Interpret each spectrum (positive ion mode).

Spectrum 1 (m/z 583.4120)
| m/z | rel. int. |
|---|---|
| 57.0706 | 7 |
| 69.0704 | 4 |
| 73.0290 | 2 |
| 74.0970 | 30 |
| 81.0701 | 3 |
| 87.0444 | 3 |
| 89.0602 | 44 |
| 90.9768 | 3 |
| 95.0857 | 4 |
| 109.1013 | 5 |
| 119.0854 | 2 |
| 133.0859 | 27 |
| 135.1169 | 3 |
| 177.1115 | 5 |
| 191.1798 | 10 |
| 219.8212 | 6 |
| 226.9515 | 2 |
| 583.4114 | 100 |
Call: Small ions: 119.0854 C9H11+, 109.1013 C8H13+, 95.0857 C7H11+, 89.0602 C4H9O2+, 87.0444 C4H7O2+, 81.0701 C6H9+. No confident formula. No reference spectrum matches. It comes off at 689 s.

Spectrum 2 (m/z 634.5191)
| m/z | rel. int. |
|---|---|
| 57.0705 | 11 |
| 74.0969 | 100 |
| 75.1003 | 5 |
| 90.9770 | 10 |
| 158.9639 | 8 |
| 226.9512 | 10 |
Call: Small ions: 74.0969 C4H12N+. Formula candidates: C42H68NO3+ 0.41. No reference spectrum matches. It comes off at 690 s.

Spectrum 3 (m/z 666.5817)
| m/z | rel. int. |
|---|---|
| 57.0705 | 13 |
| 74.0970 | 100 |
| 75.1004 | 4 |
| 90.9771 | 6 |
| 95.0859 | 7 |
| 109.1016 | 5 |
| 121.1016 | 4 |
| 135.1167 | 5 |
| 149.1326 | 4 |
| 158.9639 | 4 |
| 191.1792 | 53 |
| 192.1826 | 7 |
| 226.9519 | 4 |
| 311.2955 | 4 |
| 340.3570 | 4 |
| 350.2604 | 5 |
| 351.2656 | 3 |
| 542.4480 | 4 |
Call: Small ions: 95.0859 C7H11+, 74.0970 C4H12N+. No confident formula. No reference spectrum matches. It comes off at 690 s.

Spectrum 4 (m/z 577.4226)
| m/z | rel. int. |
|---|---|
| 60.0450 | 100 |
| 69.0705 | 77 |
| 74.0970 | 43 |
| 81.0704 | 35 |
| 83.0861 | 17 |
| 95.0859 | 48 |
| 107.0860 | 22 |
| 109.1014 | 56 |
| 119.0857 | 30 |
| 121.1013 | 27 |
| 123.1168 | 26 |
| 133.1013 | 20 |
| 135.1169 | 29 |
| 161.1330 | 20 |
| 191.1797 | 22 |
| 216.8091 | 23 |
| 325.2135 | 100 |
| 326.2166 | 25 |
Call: Small ions: 161.1330 C12H17+, 123.1168 C9H15+, 119.0857 C9H11+, 109.1014 C8H13+, 107.0860 C8H11+, 95.0859 C7H11+, 81.0704 C6H9+. No confident formula. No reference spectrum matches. It comes off at 692 s.

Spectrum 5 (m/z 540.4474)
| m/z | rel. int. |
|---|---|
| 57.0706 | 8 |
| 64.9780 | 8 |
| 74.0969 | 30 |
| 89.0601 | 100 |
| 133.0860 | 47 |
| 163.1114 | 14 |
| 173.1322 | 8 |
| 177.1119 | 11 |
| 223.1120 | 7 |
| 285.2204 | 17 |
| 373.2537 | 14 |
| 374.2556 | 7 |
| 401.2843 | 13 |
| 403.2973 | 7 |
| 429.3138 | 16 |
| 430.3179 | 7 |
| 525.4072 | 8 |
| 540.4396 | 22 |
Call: Ion formula C28H62NO8+; adduct and structure open. A better scan would help confirm this. (p = 0.92). It comes off at 693 s.
Annotated peaks: m/z 57.0706 C4H9+ | m/z 163.1114 C11H15O+ | m/z 173.1322 C13H17+

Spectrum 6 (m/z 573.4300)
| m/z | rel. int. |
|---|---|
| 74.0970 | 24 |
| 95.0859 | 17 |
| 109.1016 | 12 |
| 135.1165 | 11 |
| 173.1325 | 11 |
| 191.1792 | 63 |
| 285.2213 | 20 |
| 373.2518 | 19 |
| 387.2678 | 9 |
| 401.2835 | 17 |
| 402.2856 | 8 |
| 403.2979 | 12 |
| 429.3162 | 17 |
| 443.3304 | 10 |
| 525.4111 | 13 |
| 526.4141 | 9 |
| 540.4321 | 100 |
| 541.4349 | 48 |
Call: Small ions: 173.1325 C13H17+, 109.1016 C8H13+, 95.0859 C7H11+, 74.0970 C4H12N+. No confident formula. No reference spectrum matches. It comes off at 693 s.

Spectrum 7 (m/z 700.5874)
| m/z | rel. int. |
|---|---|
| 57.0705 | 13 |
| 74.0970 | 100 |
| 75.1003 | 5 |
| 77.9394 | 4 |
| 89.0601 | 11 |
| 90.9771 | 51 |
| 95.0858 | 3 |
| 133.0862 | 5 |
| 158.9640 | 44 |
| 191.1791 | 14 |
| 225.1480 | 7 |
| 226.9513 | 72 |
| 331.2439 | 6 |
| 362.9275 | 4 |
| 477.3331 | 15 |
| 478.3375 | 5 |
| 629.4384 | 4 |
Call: Small ions: 89.0601 C4H9O2+, 74.0970 C4H12N+. No confident formula. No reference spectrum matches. It comes off at 694 s.

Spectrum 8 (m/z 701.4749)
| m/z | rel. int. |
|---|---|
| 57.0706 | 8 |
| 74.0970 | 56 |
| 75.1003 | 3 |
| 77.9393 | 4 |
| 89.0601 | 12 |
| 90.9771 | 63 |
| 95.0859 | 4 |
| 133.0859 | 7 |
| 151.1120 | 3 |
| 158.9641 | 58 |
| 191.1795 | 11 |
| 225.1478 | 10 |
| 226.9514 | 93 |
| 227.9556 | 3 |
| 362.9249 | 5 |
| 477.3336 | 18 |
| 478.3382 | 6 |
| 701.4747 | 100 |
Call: Small ions: 89.0601 C4H9O2+. No confident formula. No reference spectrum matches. It comes off at 695 s.

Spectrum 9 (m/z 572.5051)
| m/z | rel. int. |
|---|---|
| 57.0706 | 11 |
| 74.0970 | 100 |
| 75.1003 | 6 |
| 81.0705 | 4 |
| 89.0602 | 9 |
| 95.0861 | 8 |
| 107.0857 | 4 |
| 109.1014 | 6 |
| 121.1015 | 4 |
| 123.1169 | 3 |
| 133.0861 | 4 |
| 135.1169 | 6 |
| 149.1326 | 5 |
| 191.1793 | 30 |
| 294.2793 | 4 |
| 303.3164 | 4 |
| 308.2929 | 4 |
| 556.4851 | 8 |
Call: Small ions: 109.1014 C8H13+, 95.0861 C7H11+, 89.0602 C4H9O2+. No confident formula. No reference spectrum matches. It comes off at 696 s.

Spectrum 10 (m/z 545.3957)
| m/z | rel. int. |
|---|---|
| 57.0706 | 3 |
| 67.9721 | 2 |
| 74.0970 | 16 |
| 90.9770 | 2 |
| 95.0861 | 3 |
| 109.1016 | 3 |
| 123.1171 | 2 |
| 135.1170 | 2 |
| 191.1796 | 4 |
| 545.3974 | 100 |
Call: Small ions: 123.1171 C9H15+, 109.1016 C8H13+, 95.0861 C7H11+. No confident formula. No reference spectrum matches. It comes off at 699 s.

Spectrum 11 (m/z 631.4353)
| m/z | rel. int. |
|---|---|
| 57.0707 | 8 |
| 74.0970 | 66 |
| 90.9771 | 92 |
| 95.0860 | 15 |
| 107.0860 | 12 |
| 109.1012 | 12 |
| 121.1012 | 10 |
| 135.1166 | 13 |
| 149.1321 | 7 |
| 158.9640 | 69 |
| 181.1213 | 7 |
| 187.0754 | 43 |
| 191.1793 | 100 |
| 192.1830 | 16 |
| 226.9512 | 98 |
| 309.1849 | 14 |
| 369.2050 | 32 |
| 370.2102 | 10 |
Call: Tentative composition C41H59O5+. Much of the strong signal is not assigned to this ion. It comes off at 699 s.

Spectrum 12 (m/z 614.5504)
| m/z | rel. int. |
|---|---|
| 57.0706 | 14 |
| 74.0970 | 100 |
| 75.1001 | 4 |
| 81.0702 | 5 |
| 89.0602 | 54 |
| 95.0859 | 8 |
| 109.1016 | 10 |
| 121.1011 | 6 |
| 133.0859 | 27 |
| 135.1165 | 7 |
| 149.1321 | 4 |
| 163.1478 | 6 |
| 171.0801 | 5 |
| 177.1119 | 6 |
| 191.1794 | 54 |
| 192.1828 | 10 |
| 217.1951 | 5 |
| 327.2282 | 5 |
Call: Tentative composition C40H72NO3+. (p = 0.54). It comes off at 700 s.
Annotated peaks: m/z 57.0706 C4H9+ | m/z 81.0702 C6H9+ | m/z 95.0859 C7H11+ | m/z 109.1016 C8H13+ | m/z 149.1321 C11H17+ | m/z 163.1478 C12H19+ | m/z 171.0801 C12H11O+ | m/z 191.1794 C14H23+ | m/z 217.1951 C16H25+

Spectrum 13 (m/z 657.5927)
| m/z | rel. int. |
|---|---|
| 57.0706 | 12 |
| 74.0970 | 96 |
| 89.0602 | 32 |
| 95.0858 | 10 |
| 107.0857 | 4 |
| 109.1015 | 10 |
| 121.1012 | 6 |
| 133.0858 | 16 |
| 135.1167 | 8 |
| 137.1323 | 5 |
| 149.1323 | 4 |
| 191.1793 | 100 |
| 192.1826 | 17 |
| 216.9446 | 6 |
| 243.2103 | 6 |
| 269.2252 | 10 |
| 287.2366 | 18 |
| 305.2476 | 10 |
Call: Small ions: 137.1323 C10H17+, 109.1015 C8H13+, 95.0858 C7H11+, 89.0602 C4H9O2+, 74.0970 C4H12N+. No confident formula. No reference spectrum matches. It comes off at 702 s.

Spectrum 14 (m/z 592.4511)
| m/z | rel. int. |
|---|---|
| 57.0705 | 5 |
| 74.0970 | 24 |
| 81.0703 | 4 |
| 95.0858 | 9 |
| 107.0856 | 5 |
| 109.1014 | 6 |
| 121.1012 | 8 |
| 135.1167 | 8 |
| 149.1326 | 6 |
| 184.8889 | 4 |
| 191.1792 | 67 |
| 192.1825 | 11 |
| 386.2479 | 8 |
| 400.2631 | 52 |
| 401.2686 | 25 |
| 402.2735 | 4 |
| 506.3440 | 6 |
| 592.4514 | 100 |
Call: Small ions: 149.1326 C11H17+, 109.1014 C8H13+, 107.0856 C8H11+, 95.0858 C7H11+, 81.0703 C6H9+. No confident formula. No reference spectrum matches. It comes off at 702 s.

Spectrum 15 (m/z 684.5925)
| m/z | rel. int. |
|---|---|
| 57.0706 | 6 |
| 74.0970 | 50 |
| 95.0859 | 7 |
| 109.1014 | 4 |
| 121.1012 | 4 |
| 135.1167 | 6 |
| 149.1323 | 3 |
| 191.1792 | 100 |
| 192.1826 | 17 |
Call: Tentative composition C44H78NO4+. (p = 0.59). It comes off at 703 s.
Annotated peaks: m/z 57.0706 C4H9+ | m/z 95.0859 C7H11+ | m/z 109.1014 C8H13+ | m/z 191.1792 C14H23+

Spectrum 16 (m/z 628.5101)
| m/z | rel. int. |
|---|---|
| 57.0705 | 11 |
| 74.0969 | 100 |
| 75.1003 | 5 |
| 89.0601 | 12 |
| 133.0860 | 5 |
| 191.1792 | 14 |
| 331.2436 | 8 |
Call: Small ions: 89.0601 C4H9O2+, 74.0969 C4H12N+. No confident formula. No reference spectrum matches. It comes off at 704 s.

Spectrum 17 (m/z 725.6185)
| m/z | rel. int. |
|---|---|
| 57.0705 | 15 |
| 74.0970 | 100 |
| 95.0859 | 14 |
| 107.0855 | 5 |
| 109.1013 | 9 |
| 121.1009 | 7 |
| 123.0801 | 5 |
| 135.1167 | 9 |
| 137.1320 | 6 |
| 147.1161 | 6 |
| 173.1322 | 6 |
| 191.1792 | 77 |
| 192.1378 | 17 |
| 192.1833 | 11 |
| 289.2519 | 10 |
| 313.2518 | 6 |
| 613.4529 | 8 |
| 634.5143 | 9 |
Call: Small ions: 173.1322 C13H17+, 109.1013 C8H13+, 107.0855 C8H11+, 95.0859 C7H11+, 74.0970 C4H12N+. No confident formula. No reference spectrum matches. It comes off at 707 s.

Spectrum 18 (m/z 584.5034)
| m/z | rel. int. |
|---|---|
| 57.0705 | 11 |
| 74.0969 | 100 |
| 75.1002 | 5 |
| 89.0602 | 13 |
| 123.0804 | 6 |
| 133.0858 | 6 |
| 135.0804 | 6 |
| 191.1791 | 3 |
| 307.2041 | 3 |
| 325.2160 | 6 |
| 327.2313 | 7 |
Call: Tentative composition C38H66NO3+. Another ion of the same compound would help confirm this. (p = 0.60). It comes off at 708 s.
Annotated peaks: m/z 57.0705 C4H9+ | m/z 74.0969 C4H12N+ | m/z 123.0804 C8H11O+ | m/z 135.0804 C9H11O+ | m/z 327.2313 C22H31O2+

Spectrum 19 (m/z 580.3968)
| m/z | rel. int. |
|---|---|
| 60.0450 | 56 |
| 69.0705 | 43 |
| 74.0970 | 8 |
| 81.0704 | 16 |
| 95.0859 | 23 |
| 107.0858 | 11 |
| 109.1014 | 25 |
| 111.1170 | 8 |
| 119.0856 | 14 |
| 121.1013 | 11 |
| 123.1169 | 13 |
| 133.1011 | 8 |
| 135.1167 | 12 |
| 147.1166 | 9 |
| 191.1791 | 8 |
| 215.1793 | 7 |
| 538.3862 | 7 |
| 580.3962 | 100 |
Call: Precursor loses C2H2O to 538.3862. Small ions: 147.1166 C11H15+, 123.1169 C9H15+, 119.0856 C9H11+, 111.1170 C8H15+, 109.1014 C8H13+, 107.0858 C8H11+, 95.0859 C7H11+, 81.0704 C6H9+, 74.0970 C4H12N+. No confident formula. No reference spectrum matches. It comes off at 710 s.

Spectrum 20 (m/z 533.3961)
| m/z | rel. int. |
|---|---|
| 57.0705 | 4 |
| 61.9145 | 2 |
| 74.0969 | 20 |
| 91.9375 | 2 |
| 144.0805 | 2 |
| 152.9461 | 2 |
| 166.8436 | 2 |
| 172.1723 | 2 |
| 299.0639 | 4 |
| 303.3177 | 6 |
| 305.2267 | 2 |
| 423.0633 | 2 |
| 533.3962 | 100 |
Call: Small ions: 144.0805 C10H10N+, 74.0969 C4H12N+. No confident formula. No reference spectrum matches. It comes off at 711 s.

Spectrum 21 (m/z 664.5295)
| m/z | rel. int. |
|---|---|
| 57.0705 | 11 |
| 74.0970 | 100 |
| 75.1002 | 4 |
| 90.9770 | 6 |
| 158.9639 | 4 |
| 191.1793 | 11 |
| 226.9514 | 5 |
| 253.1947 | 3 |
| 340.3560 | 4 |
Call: Formula candidates: C43H70NO4+ 0.72. If C43H70NO4+: assigned ions: 191.1793 C14H23+, 74.0970 C4H12N+, 57.0705 C4H9+. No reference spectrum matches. It comes off at 711 s.

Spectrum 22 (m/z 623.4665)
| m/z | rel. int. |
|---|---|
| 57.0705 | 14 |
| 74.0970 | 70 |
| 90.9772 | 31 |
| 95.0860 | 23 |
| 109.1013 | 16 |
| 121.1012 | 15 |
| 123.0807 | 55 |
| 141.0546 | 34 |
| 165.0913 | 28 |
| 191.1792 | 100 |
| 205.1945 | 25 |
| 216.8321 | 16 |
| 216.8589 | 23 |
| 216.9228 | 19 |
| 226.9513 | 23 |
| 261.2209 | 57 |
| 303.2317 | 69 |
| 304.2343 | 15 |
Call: Tentative composition C40H63O5+. (p = 0.60). It comes off at 711 s.
Annotated peaks: m/z 57.0705 C4H9+ | m/z 95.0860 C7H11+ | m/z 109.1013 C8H13+ | m/z 123.0807 C8H11O+ | m/z 141.0546 C7H9O3+ | m/z 165.0913 C10H13O2+ | m/z 191.1792 C14H23+ | m/z 205.1945 C15H25+ | m/z 261.2209 C18H29O+ | m/z 303.2317 C20H31O2+

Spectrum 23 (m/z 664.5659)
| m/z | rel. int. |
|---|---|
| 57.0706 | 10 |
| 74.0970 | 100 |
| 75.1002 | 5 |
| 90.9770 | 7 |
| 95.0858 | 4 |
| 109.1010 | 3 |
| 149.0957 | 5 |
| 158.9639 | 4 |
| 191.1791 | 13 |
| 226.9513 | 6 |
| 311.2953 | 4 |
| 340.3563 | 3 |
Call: Tentative composition C42H75NNaO3+. Another ion of the same compound would help confirm this. (p = 0.52). It comes off at 712 s.
Annotated peaks: m/z 57.0706 C4H9+ | m/z 74.0970 C4H12N+ | m/z 149.0957 C10H13O+ | m/z 191.1791 C14H23+

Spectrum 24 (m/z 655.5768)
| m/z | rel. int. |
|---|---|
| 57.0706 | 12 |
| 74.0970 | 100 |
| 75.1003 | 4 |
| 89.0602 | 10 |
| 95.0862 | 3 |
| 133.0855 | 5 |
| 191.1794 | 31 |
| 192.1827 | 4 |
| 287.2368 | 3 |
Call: Small ions: 89.0602 C4H9O2+, 74.0970 C4H12N+. No confident formula. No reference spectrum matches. It comes off at 714 s.

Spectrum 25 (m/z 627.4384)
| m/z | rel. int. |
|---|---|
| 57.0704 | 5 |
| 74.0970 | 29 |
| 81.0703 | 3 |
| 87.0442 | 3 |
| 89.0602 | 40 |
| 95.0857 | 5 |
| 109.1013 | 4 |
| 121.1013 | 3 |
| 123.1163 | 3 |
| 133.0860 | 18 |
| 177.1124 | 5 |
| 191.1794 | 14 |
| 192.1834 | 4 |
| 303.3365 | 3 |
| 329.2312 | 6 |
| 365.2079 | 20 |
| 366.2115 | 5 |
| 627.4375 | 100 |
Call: Tentative composition C40H60NaO4+. Another ion of the same compound would help confirm this. (p = 0.77). It comes off at 720 s.
Annotated peaks: m/z 57.0704 C4H9+ | m/z 81.0703 C6H9+ | m/z 87.0442 C4H7O2+ | m/z 95.0857 C7H11+ | m/z 109.1013 C8H13+ | m/z 123.1163 C9H15+ | m/z 191.1794 C14H23+ | m/z 627.4375 precursor

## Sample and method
Source given for the study: environmental samples
Acquired on: Q Exactive HF
Preparation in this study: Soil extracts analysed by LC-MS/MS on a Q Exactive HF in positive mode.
Material: forest soil
Method: positive mode LC-MS/MS, Q Exactive HF
Setting: forest
Study: Tuebingen Forest Soil Meta-Metabolome
Accession: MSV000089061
